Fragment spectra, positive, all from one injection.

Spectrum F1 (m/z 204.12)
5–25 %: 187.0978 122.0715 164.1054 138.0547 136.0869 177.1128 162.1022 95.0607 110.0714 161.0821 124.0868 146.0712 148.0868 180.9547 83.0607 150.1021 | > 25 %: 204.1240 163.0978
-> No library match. No confident formula. Fragments with one fitting formula: 150.1021 C8H12N3+, 136.0869 C7H10N3+, 124.0868 C6H10N3+. tR 10.9 min.

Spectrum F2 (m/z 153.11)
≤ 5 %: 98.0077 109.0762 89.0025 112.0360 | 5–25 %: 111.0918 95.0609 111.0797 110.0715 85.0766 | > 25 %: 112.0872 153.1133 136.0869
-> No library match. No confident formula. Fragments with one fitting formula: 85.0766 C4H9N2+. tR 11.1 min.

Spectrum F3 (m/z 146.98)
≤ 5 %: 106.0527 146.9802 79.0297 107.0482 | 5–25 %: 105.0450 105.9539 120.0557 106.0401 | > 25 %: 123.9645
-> Reads as magnesium adduct ion (MgC2H4N2O2Cl+). Estimated probability 0.69. tR 11.1 min.

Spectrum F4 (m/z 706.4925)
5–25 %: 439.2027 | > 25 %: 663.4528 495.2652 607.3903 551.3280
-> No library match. No confident formula. tR 10.9 min.

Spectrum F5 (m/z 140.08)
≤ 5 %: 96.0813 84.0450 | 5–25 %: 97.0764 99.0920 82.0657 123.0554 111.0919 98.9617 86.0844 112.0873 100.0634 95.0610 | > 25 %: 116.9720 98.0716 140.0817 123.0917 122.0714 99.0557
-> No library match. No confident formula. Fragments with one fitting formula: 123.0554 C6H7N2O+, 122.0714 C6H8N3+. tR 11.2 min.

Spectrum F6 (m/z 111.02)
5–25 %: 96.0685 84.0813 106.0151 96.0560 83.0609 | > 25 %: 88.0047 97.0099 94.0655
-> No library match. No confident formula. tR 10.9 min.

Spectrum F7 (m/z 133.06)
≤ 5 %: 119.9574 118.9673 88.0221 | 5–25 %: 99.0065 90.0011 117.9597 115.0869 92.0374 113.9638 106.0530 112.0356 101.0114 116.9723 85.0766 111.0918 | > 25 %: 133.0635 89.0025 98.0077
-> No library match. No confident formula. Fragments with one fitting formula: 85.0766 C4H9N2+. tR 10.9 min.

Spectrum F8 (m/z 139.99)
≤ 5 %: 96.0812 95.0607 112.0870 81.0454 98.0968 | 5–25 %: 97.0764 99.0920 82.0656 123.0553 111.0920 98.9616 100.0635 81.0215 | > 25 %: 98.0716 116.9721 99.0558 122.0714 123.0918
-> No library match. No confident formula. tR 10.9 min.

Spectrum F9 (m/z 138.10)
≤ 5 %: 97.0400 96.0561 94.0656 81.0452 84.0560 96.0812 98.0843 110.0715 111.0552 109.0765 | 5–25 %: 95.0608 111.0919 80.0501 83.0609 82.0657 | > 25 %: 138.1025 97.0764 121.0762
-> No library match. No confident formula. tR 11.1 min.

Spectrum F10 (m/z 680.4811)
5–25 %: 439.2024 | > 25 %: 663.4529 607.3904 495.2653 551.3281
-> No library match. No confident formula. tR 10.9 min.

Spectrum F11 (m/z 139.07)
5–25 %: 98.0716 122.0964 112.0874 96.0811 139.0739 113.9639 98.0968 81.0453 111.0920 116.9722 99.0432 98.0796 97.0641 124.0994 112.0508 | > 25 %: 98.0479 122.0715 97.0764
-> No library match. No confident formula. tR 11.2 min.

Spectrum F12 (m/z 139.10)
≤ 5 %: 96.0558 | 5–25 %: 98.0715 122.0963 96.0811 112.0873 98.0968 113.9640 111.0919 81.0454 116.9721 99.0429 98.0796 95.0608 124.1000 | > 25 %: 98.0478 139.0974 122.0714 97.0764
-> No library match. No confident formula. Fragments with one fitting formula: 122.0963 C8H12N+, 111.0919 C6H11N2+, 98.0968 C6H12N+, 97.0764 C5H9N2+, 96.0811 C6H10N+, 95.0608 C5H7N2+, 81.0454 C4H5N2+. tR 11.2 min.

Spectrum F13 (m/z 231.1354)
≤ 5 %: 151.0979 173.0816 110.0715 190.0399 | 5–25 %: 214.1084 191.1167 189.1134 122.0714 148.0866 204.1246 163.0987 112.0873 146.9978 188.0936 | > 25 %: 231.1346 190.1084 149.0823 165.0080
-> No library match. No confident formula. Fragments with one fitting formula: 151.0979 C7H11N4+, 149.0823 C7H9N4+, 148.0866 C8H10N3+, 122.0714 C6H8N3+. tR 11.0 min.

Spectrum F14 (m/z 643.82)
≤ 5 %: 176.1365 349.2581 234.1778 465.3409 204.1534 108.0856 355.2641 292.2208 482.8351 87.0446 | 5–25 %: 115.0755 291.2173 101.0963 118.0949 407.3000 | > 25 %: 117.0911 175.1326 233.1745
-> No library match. No confident formula. Fragments with one fitting formula: 117.0911 C6H13O2+, 115.0755 C6H11O2+, 101.0963 C6H13O+. tR 11.1 min.

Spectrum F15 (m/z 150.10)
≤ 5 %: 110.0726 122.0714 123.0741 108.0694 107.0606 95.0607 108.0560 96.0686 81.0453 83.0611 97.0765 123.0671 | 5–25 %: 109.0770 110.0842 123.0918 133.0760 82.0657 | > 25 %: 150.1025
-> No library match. No confident formula. Fragments with one fitting formula: 83.0611 C4H7N2+, 82.0657 C5H8N+. tR 10.9 min.

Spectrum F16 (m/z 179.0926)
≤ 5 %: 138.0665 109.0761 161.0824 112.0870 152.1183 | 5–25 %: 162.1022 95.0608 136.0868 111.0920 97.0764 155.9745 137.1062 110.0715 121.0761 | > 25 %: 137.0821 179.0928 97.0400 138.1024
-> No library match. No confident formula. Fragments with one fitting formula: 137.0821 C6H9N4+, 136.0868 C7H10N3+, 121.0761 C7H9N2+, 111.0920 C6H11N2+, 97.0764 C5H9N2+, 97.0400 C4H5N2O+, 95.0608 C5H7N2+. tR 11.2 min.

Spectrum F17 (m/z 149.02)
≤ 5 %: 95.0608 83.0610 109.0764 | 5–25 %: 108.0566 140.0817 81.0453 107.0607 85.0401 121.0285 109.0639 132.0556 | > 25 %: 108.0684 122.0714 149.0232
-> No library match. No confident formula. tR 11.0 min.

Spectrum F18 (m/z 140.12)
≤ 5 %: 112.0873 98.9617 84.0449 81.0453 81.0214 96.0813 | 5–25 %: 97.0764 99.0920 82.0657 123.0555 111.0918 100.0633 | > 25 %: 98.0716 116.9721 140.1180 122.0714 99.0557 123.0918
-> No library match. No confident formula. Fragments with one fitting formula: 123.0918 C7H11N2+, 111.0918 C6H11N2+, 99.0920 C5H11N2+, 97.0764 C5H9N2+, 82.0657 C5H8N+. tR 11.1 min.

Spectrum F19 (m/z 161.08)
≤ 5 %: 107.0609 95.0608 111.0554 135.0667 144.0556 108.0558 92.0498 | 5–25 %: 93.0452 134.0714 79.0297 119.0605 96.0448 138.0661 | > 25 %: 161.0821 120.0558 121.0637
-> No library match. No confident formula. Fragments with one fitting formula: 107.0609 C6H7N2+, 96.0448 C5H6NO+, 95.0608 C5H7N2+, 93.0452 C5H5N2+, 79.0297 C4H3N2+. tR 11.2 min.

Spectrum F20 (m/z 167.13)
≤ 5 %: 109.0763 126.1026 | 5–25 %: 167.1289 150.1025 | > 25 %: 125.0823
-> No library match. No confident formula. Fragments with one fitting formula: 150.1025 C8H12N3+, 125.0823 C5H9N4+. tR 11.0 min.

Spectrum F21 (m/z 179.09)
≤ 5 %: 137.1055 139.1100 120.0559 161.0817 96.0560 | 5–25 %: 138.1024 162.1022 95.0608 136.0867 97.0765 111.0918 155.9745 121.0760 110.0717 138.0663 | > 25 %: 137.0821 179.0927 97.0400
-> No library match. No confident formula. Fragments with one fitting formula: 137.0821 C6H9N4+, 111.0918 C6H11N2+, 97.0765 C5H9N2+, 97.0400 C4H5N2O+, 95.0608 C5H7N2+. tR 11.0 min.

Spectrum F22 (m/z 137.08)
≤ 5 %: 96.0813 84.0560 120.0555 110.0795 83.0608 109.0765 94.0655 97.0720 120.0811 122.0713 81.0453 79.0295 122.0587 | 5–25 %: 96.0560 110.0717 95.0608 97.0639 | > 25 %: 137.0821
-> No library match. No confident formula. Fragments with one fitting formula: 83.0608 C4H7N2+. tR 11.2 min.

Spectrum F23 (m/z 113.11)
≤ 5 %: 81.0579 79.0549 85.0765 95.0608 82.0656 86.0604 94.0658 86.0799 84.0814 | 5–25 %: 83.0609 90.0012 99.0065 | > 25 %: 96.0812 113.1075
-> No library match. No confident formula. tR 11.0 min.

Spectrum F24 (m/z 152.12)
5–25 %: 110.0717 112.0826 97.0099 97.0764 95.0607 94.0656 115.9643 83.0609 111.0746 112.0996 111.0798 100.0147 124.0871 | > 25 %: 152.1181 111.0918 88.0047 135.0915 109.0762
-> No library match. No confident formula. Fragments with one fitting formula: 135.0915 C8H11N2+, 111.0918 C6H11N2+, 109.0762 C6H9N2+, 97.0764 C5H9N2+, 95.0607 C5H7N2+, 94.0656 C6H8N+, 83.0609 C4H7N2+. tR 11.0 min.

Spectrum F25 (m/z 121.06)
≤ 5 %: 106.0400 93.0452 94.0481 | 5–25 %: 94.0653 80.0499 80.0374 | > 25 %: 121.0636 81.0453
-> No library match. No confident formula. tR 11.0 min.

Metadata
Sample origin: Homo sapiens
Acquired on: Q Exactive
Material: feces
Method: Q Exactive
Study: AMG SeedGrant
Keywords: fecal, American gut, uk gut
